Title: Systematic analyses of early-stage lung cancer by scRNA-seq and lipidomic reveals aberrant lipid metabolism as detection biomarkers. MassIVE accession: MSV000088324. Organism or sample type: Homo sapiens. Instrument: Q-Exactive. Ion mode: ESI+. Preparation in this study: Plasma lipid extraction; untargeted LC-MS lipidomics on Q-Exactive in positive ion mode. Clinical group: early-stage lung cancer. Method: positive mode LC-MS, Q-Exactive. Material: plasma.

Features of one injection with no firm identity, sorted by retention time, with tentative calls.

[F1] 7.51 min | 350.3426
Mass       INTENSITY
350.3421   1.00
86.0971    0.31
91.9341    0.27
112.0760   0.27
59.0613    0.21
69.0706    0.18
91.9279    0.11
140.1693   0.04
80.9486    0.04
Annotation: C23H44NO+; most likely C23H43NO as [M+H]+. No structure assigned.
Peak formulas, by exact mass: 69.0706: C5H9+; 86.0971: C5H12N+; 112.0760: C6H10NO+; 350.3421: C23H44NO+ (precursor)

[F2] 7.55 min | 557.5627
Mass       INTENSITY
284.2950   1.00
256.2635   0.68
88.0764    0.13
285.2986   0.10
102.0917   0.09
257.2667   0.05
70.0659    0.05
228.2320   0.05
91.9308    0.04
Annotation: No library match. Ranked ion formulas (unconfirmed): C34H73N2O3+ (79% of fragment height). If right, neutral C34H72N2O3, [M+H]+. Under C34H73N2O3+: assigned ions: 284.2950 C18H38NO+, 256.2635 C16H34NO+, 228.2320 C14H30NO+, 102.0917 C5H12NO+, 88.0764 C4H10NO+, 70.0659 C4H8N+.

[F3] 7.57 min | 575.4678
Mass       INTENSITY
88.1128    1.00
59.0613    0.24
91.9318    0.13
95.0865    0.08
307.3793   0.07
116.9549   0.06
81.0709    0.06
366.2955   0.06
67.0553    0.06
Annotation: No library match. Formula: undetermined. By mass alone: 95.0865 C7H11+, 88.1128 C5H14N+, 81.0709 C6H9+, 67.0553 C5H7+, 59.0613 C2H7N2+.

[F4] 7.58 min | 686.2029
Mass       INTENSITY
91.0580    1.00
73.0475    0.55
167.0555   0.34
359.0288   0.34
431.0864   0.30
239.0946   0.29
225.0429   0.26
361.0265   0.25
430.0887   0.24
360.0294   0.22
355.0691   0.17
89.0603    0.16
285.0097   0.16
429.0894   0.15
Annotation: Reads as siloxane background ion.

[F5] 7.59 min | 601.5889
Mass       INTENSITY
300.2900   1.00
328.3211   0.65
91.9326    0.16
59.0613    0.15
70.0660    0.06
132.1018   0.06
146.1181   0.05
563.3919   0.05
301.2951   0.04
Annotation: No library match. Ranked ion formulas (unconfirmed): C36H77N2O4+ (71% of fragment height). Under C36H77N2O4+: fragment formulas: 328.3211 C20H42NO2+, 300.2900 C18H38NO2+, 146.1181 C7H16NO2+, 132.1018 C6H14NO2+, 70.0660 C4H8N+, 59.0613 C2H7N2+.

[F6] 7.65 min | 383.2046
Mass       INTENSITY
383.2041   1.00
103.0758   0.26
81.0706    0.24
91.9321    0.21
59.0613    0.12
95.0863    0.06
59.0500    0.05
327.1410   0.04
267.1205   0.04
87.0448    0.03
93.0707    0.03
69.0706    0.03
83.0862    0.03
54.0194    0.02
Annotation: Tentatively Tributyl citrate, CCCCOC(=O)CC(O)(CC(=O)OCCCC)C(=O)OCCCC (C18H32O7, [M+Na]+). A better scan would help confirm this.
Ranked candidates for C18H32O7 [M+Na]+: Tributyl citrate, CCCCOC(=O)CC(O)(CC(=O)OCCCC)C(=O)OCCCC, p=0.68; none of these, p=0.32
Peak formulas, by exact mass: 59.0500: C3H7O+; 69.0706: C5H9+; 81.0706: C6H9+; 83.0862: C6H11+; 87.0448: C4H7O2+; 93.0707: C7H9+; 95.0863: C7H11+; 103.0758: C5H11O2+; 267.1205: C12H20NaO5+ loss of C6H12O2; 327.1410: C14H24NaO7+ loss of C4H8; 383.2041: C18H32NaO7+ (precursor)

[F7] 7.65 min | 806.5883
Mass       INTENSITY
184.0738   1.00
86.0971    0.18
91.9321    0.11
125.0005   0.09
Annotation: A weak lead: PC 35:1;O2, C43H84NO10P, [M+H]+.
Peak formulas, by exact mass: 86.0971: C5H12N+; 125.0005: C2H6O4P+; 184.0738: C5H15NO4P+

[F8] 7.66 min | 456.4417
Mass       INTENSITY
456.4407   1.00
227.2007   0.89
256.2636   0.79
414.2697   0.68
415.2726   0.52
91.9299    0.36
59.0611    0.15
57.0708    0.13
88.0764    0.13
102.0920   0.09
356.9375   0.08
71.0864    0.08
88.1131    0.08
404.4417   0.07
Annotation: Ion formula probably C28H58NO3+. A better scan would help confirm this.
Peak formulas, by exact mass: 57.0708: C4H9+; 71.0864: C5H11+; 227.2007: C14H27O2+; 256.2636: C16H34NO+; 456.4407: C28H58NO3+ (precursor)
